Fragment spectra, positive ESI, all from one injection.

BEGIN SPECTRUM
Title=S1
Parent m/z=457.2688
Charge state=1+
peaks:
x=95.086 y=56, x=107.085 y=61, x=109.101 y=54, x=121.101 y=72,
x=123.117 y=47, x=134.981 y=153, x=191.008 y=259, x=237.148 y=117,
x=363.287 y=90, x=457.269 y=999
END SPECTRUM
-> Ion C22H43NaO6P+, likely [M+Na]+ of C22H43O6P; structure open. This scan alone may not settle the call. Estimated probability 0.83. Observed at 7.5 min.
Possible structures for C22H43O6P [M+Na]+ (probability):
  0.08 CCCCCCCCCCCCCCCCCC(=O)OCC1COP(=O)(OC)O1 (in silico)
  0.04 CCCCCCCCC=CCCCCCCCC1OCC(COP(=O)(O)OC)O1 (in silico)
  0.88 none of these
Annotated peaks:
  m/z 457.269 C22H43NaO6P+ precursor
  m/z 363.287 C21H40NaO3+ (loss of CH3O3P)
  m/z 237.148 C14H21O3+
  m/z 191.008 C4H9NaO5P+
  m/z 134.981 CH5NaO4P+
  m/z 123.117 C9H15+
  m/z 109.101 C8H13+
  m/z 107.085 C8H11+
  m/z 95.086 C7H11+

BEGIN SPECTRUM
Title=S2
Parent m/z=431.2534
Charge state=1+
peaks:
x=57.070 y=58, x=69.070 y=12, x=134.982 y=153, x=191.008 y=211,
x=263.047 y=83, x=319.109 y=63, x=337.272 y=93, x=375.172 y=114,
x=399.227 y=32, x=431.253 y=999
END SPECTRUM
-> Ion C20H41NaO6P+, likely [M+Na]+ of C20H41O6P; structure open. Another ion of the same compound would help confirm this. Estimated probability 0.84. Observed at 7.3 min.
Annotated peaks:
  m/z 431.253 C20H41NaO6P+ precursor
  m/z 399.227 C19H37NaO5P+ (loss of CH4O)
  m/z 337.272 C19H38NaO3+ (loss of CH3O3P)
  m/z 191.008 C4H9NaO5P+
  m/z 134.982 CH5NaO4P+
  m/z 69.070 C5H9+
  m/z 57.070 C4H9+

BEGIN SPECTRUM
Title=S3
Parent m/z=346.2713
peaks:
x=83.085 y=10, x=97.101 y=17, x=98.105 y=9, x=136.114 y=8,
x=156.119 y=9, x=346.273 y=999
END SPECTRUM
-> Tentatively the lipid NAE 18:2 (C20H37NO2, [M+Na]+). Another ion of the same compound would help confirm this. Estimated probability 0.69. Observed at 7.0 min.
Annotated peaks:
  m/z 346.273 C20H37NNaO2+ precursor
  m/z 97.101 C7H13+
  m/z 83.085 C6H11+

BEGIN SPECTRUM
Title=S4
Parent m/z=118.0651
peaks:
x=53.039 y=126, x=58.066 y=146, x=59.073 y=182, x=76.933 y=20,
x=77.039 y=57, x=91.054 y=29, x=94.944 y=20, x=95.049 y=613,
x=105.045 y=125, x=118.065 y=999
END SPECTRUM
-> Best ion formula, uncertain: C8H8N+. Observed at 7.6 min.

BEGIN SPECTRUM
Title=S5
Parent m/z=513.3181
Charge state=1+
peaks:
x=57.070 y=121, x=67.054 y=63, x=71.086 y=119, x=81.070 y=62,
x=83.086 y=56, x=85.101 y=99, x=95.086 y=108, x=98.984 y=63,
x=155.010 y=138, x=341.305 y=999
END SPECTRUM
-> Probably LPG 18:0, C24H49O9P, as [M+H]+. Estimated probability 0.71. Observed at 7.1 min.
Annotated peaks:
  m/z 341.305 C21H41O3+
  m/z 155.010 C3H8O5P+
  m/z 98.984 H4O4P+
  m/z 95.086 C7H11+
  m/z 85.101 C6H13+
  m/z 83.086 C6H11+
  m/z 81.070 C6H9+
  m/z 71.086 C5H11+
  m/z 67.054 C5H7+
  m/z 57.070 C4H9+

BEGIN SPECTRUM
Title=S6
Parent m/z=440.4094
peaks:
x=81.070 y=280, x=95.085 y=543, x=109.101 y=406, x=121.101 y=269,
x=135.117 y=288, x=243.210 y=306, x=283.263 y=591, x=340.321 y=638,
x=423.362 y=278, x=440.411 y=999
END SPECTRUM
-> Best ion formula, uncertain: C27H54NO3+. Estimated probability 0.54. Observed at 7.3 min.
Annotated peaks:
  m/z 440.411 C27H54NO3+ precursor
  m/z 340.321 C21H42NO2+
  m/z 283.263 C18H35O2+
  m/z 109.101 C8H13+
  m/z 95.085 C7H11+
  m/z 81.070 C6H9+

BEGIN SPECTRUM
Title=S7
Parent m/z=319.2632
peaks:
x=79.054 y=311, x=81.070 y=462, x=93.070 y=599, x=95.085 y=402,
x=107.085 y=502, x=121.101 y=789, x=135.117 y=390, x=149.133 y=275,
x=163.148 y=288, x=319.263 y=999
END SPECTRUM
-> Tentatively the lipid FA 20:3;O methyl ester (C21H36O3, [M+H-H2O]+). Estimated probability 0.73. Observed at 7.4 min.
Annotated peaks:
  m/z 319.263 C21H35O2+ precursor
  m/z 163.148 C12H19+
  m/z 149.133 C11H17+
  m/z 107.085 C8H11+
  m/z 95.085 C7H11+
  m/z 93.070 C7H9+
  m/z 81.070 C6H9+
  m/z 79.054 C6H7+

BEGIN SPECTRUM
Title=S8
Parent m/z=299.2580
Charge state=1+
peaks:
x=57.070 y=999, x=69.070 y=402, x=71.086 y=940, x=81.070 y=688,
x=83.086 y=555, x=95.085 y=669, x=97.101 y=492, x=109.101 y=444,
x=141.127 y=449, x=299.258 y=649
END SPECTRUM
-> Ion C18H35O3+, likely [M+H]+ of C18H34O3; structure open. Estimated probability 0.83. Observed at 7.2 min.
Possible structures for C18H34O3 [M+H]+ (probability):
  0.30 9-Oxooctadecanoic acid, CCCCCCCCCC(=O)CCCCCCCC(=O)O
  0.05 10-Oxooctadecanoic acid, CCCCCCCCC(=O)CCCCCCCCC(=O)O
  0.04 FA 18:1+1O, CCCCCCCCC1OC1CCCCCCCC(=O)O
  0.61 none of these
Annotated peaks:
  m/z 299.258 C18H35O3+ precursor
  m/z 141.127 C9H17O+
  m/z 109.101 C8H13+
  m/z 97.101 C7H13+
  m/z 95.085 C7H11+
  m/z 83.086 C6H11+
  m/z 81.070 C6H9+
  m/z 71.086 C5H11+
  m/z 69.070 C5H9+
  m/z 57.070 C4H9+

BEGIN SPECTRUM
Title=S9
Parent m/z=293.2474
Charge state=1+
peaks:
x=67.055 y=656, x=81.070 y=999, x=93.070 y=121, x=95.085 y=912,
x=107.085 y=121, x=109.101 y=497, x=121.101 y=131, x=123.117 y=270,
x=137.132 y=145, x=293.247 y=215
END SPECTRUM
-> Tentatively the lipid FA 18:3 methyl ester (C19H32O2, [M+H]+). Estimated probability 0.59. Observed at 7.1 min.
Annotated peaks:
  m/z 293.247 C19H33O2+ precursor
  m/z 137.132 C10H17+
  m/z 123.117 C9H15+
  m/z 109.101 C8H13+
  m/z 107.085 C8H11+
  m/z 95.085 C7H11+
  m/z 93.070 C7H9+
  m/z 81.070 C6H9+
  m/z 67.055 C5H7+

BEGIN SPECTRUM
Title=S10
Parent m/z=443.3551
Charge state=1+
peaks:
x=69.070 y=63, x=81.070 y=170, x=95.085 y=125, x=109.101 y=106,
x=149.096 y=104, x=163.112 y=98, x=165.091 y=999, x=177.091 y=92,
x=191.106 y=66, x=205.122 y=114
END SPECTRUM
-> Formula candidates: C26H51O3S+ (96% of fragment height). Assuming C26H51O3S+: fragment formulas: 165.091 C10H13O2+, 163.112 C11H15O+, 149.096 C10H13O+, 109.101 C8H13+, 95.085 C7H11+, 81.070 C6H9+, 69.070 C5H9+. Observed at 7.1 min.

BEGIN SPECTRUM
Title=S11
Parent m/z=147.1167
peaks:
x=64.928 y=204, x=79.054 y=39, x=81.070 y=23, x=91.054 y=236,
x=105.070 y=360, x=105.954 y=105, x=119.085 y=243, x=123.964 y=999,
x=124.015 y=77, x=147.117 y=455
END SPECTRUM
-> Best ion formula, uncertain: C11H15+. Some main peaks are unassigned, so the spectrum may be mixed. Observed at 7.6 min.

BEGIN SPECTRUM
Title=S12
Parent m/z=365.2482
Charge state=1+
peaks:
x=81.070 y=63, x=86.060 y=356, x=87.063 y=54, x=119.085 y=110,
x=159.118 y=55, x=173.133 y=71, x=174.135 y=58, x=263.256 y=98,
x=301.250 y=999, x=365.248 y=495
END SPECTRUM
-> Low-mass fragments fit 173.133 C13H17+, 119.085 C9H11+, 86.060 C4H8NO+, 81.070 C6H9+. Observed at 7.4 min.

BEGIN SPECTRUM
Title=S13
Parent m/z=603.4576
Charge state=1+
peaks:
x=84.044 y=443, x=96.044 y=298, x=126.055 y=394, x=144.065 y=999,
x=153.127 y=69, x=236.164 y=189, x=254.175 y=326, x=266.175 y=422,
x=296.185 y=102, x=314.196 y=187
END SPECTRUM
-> Best ion formula, uncertain: C32H63N2O8+. Estimated probability 0.69. Observed at 7.2 min.
Annotated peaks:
  m/z 314.196 C16H28NO5+
  m/z 296.185 C16H26NO4+
  m/z 266.175 C15H24NO3+
  m/z 254.175 C14H24NO3+
  m/z 236.164 C14H22NO2+
  m/z 153.127 C10H17O+
  m/z 144.065 C6H10NO3+
  m/z 126.055 C6H8NO2+
  m/z 96.044 C5H6NO+
  m/z 84.044 C4H6NO+

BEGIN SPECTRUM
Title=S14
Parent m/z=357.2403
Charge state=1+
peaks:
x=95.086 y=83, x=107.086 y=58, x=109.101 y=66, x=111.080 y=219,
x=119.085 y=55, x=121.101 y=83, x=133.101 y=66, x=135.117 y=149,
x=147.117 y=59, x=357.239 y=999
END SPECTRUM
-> Best ion formula, uncertain: C21H34NaO3+. This scan alone may not settle the call. Estimated probability 0.79. Observed at 7.4 min.
Annotated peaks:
  m/z 357.239 C21H34NaO3+ precursor
  m/z 119.085 C9H11+
  m/z 111.080 C7H11O+
  m/z 109.101 C8H13+
  m/z 107.086 C8H11+
  m/z 95.086 C7H11+

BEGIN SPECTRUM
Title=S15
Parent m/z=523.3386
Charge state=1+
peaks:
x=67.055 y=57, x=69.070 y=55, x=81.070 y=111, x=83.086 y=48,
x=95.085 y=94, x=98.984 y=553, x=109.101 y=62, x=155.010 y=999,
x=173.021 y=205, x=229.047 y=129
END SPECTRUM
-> Best ion formula, uncertain: C26H52O8P+. Estimated probability 0.74. Observed at 7.5 min.
Annotated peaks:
  m/z 229.047 C6H14O7P+
  m/z 173.021 C3H10O6P+
  m/z 155.010 C3H8O5P+
  m/z 109.101 C8H13+
  m/z 98.984 H4O4P+
  m/z 95.085 C7H11+
  m/z 83.086 C6H11+
  m/z 81.070 C6H9+
  m/z 69.070 C5H9+
  m/z 67.055 C5H7+

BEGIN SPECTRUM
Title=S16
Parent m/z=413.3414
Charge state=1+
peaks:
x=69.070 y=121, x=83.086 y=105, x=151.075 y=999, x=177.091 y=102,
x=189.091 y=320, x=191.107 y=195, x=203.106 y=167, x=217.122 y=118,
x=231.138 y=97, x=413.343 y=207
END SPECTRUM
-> Best ion formula, uncertain: C28H45O2+. Class: Prenol lipids. Estimated probability 0.83. Observed at 7.4 min.
Annotated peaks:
  m/z 413.343 C28H45O2+ precursor
  m/z 231.138 C15H19O2+
  m/z 217.122 C14H17O2+
  m/z 203.106 C13H15O2+
  m/z 191.107 C12H15O2+
  m/z 189.091 C12H13O2+
  m/z 177.091 C11H13O2+
  m/z 151.075 C9H11O2+
  m/z 83.086 C6H11+
  m/z 69.070 C5H9+

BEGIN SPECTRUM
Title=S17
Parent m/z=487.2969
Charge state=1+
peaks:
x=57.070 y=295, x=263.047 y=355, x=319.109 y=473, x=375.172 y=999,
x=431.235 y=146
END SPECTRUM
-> Tentatively CC(C)(C)c1cc2c(c(C(C)(C)C)c1)OP(=O)(O)Oc1c(cc(C(C)(C)C)cc1C(C)(C)C)C2 (C29H43O4P, [M+H]+). Estimated probability 0.54. Observed at 7.3 min.
Possible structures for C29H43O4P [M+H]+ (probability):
  0.54 CC(C)(C)c1cc2c(c(C(C)(C)C)c1)OP(=O)(O)Oc1c(cc(C(C)(C)C)cc1C(C)(C)C)C2
  0.04 CC(C)(C)c1ccc2c(C(C)(C)C)c1Cc1c(C(C)(C)C)ccc(c1C(C)(C)C)OP(=O)(O)O2
  0.04 COP1(=O)Oc2c(cc(C(C)(C)C)cc2C(C)(C)C)-c2cc(C(C)(C)C)cc(C(C)(C)C)c2O1
  0.04 CC(C)(C)c1cc2c(c(C(C)(C)C)c1)Cc1c(cc(C(C)(C)C)cc1C(C)(C)C)OP(=O)(O)O2
  0.34 none of these
Annotated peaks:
  m/z 431.235 C25H36O4P+ (loss of C4H8)
  m/z 375.172 C21H28O4P+
  m/z 319.109 C17H20O4P+
  m/z 263.047 C13H12O4P+
  m/z 57.070 C4H9+

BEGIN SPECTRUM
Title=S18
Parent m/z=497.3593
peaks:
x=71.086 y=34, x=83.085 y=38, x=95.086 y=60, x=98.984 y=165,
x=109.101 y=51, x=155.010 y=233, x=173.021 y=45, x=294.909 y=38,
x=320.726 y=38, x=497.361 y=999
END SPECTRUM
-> Best ion formula, uncertain: C25H54O7P+. Estimated probability 0.67. Observed at 7.3 min.
Possible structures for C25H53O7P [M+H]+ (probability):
  0.11 CCCCCCCCCCCCCCCCCCCCC(O)COCC(O)COP(=O)(O)O (in silico)
  0.03 CCCCCCCCCCCCCCCCCCCCC(O)COP(=O)(O)OCC(O)CO (in silico)
  0.86 none of these
Annotated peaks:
  m/z 497.361 C25H54O7P+ precursor
  m/z 173.021 C3H10O6P+
  m/z 155.010 C3H8O5P+
  m/z 109.101 C8H13+
  m/z 98.984 H4O4P+
  m/z 95.086 C7H11+
  m/z 83.085 C6H11+
  m/z 71.086 C5H11+

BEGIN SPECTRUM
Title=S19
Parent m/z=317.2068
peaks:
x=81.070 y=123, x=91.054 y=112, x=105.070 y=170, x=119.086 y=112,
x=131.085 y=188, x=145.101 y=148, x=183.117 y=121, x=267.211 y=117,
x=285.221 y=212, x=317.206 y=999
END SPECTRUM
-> Low-mass fragments fit 119.086 C9H11+, 105.070 C8H9+, 91.054 C7H7+, 81.070 C6H9+. Commonly read as 91.054 (benzyl or tropylium), though other structures fit. Observed at 7.4 min.

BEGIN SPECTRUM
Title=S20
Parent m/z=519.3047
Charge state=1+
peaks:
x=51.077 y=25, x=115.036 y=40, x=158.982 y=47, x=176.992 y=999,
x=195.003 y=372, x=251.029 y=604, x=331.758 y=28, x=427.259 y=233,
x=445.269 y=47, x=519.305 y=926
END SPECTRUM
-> Tentatively the lipid LPG O-18:1 (C24H49O8P, [M+Na]+). Estimated probability 0.53. Observed at 7.4 min.
Annotated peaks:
  m/z 519.305 C24H49NaO8P+ precursor
  m/z 445.269 C21H43NaO6P+ (loss of C3H6O2)
  m/z 427.259 C21H41NaO5P+ (loss of C3H8O3)
  m/z 251.029 C6H13NaO7P+
  m/z 195.003 C3H9NaO6P+
  m/z 176.992 C3H7NaO5P+
  m/z 158.982 C3H5NaO4P+
  m/z 115.036 C3H8NaO3+

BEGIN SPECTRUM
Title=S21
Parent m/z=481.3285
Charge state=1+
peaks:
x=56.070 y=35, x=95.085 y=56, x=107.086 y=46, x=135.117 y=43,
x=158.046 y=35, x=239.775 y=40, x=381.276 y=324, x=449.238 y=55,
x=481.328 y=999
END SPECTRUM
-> Low-mass fragments fit 158.046 C7H4N5+, 107.086 C8H11+, 95.085 C7H11+. Observed at 7.5 min.

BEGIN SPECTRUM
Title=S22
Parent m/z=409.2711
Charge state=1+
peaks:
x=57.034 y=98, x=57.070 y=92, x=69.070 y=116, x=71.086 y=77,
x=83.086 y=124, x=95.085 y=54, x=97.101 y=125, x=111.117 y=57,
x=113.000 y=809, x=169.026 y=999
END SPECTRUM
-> Ion C20H42O6P+, likely [M+H]+ of C20H41O6P; structure open. Estimated probability 0.90. Observed at 7.2 min.
Possible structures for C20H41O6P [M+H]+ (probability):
  0.19 CCCCCCCCCCCCCCCC1OCC(COP(=O)(O)OC)O1 (in silico)
  0.81 none of these
Annotated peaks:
  m/z 169.026 C4H10O5P+
  m/z 113.000 CH6O4P+
  m/z 111.117 C8H15+
  m/z 97.101 C7H13+
  m/z 95.085 C7H11+
  m/z 83.086 C6H11+
  m/z 71.086 C5H11+
  m/z 69.070 C5H9+
  m/z 57.070 C4H9+
  m/z 57.034 C3H5O+

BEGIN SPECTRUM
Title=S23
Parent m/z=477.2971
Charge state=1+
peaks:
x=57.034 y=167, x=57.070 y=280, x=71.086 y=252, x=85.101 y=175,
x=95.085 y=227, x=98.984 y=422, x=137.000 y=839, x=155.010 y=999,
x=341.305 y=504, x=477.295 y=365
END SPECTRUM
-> Best ion formula, uncertain: C24H46O7P+. Another ion of the same compound would help confirm this. Estimated probability 0.78. Observed at 7.1 min.
Annotated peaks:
  m/z 477.295 C24H46O7P+ precursor
  m/z 341.305 C21H41O3+
  m/z 155.010 C3H8O5P+
  m/z 137.000 C3H6O4P+
  m/z 98.984 H4O4P+
  m/z 95.085 C7H11+
  m/z 85.101 C6H13+
  m/z 71.086 C5H11+
  m/z 57.070 C4H9+
  m/z 57.034 C3H5O+

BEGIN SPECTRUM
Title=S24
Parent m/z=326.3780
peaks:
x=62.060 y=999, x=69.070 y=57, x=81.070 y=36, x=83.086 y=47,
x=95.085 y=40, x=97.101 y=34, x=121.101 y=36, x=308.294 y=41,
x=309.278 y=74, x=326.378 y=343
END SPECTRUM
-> Composition C22H48N+; not identified further. This scan alone may not settle the call. Some main peaks are unassigned, so the spectrum may be mixed. Observed at 7.5 min.

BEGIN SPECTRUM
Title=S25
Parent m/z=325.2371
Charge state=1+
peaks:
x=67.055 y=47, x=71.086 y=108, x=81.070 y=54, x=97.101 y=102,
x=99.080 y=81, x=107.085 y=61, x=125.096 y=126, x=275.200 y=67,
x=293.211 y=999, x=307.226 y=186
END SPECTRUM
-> Tentatively the lipid FA 18:3;O2 methyl ester (C19H32O4, [M+H]+). Estimated probability 0.66. Observed at 7.1 min.
Annotated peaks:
  m/z 307.226 C19H31O3+ (loss of H2O)
  m/z 293.211 C18H29O3+ (loss of CH4O)
  m/z 275.200 C18H27O2+ (loss of CH6O2)
  m/z 125.096 C8H13O+
  m/z 107.085 C8H11+
  m/z 99.080 C6H11O+
  m/z 97.101 C7H13+
  m/z 81.070 C6H9+
  m/z 71.086 C5H11+
  m/z 67.055 C5H7+

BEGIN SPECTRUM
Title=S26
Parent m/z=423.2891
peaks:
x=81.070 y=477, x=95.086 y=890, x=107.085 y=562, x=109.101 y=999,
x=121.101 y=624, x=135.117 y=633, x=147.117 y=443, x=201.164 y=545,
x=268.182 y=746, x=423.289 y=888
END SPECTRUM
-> Composition C28H39O3+; not identified further. This scan alone may not settle the call. Estimated probability 0.96. Observed at 7.3 min.
Annotated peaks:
  m/z 423.289 C28H39O3+ precursor
  m/z 268.182 C19H24O+•
  m/z 201.164 C15H21+
  m/z 109.101 C8H13+
  m/z 107.085 C8H11+
  m/z 95.086 C7H11+
  m/z 81.070 C6H9+

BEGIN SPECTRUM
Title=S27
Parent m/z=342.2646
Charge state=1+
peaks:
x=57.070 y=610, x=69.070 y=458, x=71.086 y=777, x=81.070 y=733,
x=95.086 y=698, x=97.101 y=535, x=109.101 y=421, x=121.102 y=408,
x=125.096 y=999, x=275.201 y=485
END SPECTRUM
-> Ion C19H36NO4+, likely [M+NH4]+ of C19H32O4; structure open. Estimated probability 0.89. Observed at 7.2 min.
Possible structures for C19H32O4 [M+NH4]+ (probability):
  0.06 methyl 9-oxo-11-(3-pentyloxiran-2-ylidene)undecanoate, CCCCCC1OC1=CCC(=O)CCCCCCCC(=O)OC
  0.94 none of these
Annotated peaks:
  m/z 275.201 C18H27O2+ (loss of CH9NO2)
  m/z 125.096 C8H13O+
  m/z 109.101 C8H13+
  m/z 97.101 C7H13+
  m/z 95.086 C7H11+
  m/z 81.070 C6H9+
  m/z 71.086 C5H11+
  m/z 69.070 C5H9+
  m/z 57.070 C4H9+

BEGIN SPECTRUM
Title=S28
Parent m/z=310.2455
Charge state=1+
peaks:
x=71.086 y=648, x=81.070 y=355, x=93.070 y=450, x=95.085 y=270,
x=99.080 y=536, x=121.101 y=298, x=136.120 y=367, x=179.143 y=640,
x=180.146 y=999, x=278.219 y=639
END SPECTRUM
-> Composition C19H33O3+; not identified further. The selected precursor is its M+1 isotope peak. Estimated probability 0.91. Observed at 7.5 min.

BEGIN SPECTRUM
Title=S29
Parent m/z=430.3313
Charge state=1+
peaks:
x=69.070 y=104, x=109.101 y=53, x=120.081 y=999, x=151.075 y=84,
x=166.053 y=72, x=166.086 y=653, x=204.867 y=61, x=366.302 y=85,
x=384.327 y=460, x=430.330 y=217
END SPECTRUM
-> Ion C27H44NO3+, likely [M+H]+ of C27H43NO3; structure open. Estimated probability 0.93. Observed at 7.1 min.
Annotated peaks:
  m/z 430.330 C27H44NO3+ precursor
  m/z 384.327 C26H42NO+ (loss of CH2O2)
  m/z 166.086 C9H12NO2+
  m/z 151.075 C9H11O2+
  m/z 120.081 C8H10N+
  m/z 109.101 C8H13+
  m/z 69.070 C5H9+

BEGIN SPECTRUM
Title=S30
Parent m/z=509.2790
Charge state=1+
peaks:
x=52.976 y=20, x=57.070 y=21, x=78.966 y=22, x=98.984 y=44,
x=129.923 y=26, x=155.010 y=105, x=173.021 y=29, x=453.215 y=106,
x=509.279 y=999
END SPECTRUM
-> Composition C29H43NaO4P+; not identified further. Another ion of the same compound would help confirm this. Observed at 7.3 min.

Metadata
Source given for the study: environmental samples
MS platform: Q Exactive
Sample: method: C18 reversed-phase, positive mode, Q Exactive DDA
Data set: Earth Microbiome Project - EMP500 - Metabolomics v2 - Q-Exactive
